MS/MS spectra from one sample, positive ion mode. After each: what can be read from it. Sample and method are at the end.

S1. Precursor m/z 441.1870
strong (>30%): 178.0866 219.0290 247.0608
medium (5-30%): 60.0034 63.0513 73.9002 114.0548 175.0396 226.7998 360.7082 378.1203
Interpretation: Fragments with one fitting formula: 114.0548 C5H8NO2+. Formula candidates: C20H29N2O9+, score 0.17. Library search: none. Eluted at 1.8 min.

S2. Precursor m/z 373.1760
strong (>30%): 300.0861 [C16H14NO5+]
medium (5-30%): 282.0754 301.0895 328.1175 [C18H18NO5+]
weak (<5%): 283.0793 329.1218
Interpretation: Ion formula probably C20H25N2O5+. Another ion of the same compound would help confirm this. (p = 0.50). Eluted at 3.0 min.

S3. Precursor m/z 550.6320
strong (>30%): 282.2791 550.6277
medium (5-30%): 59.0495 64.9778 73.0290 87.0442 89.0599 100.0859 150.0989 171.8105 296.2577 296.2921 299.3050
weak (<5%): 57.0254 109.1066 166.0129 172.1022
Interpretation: Fragments with one fitting formula: 100.0859 C4H10N3+, 89.0599 C4H9O2+, 87.0442 C4H7O2+, 73.0290 C3H5O2+, 59.0495 C3H7O+. Commonly read as 89.0599 (polyethylene glycol unit), though other structures fit. No confident formula. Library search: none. Eluted at 5.5 min.

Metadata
Organism: Homo sapiens
MS platform: Q Exactive
Method: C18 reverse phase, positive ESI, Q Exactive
Extract: ethanol-water (9:1)
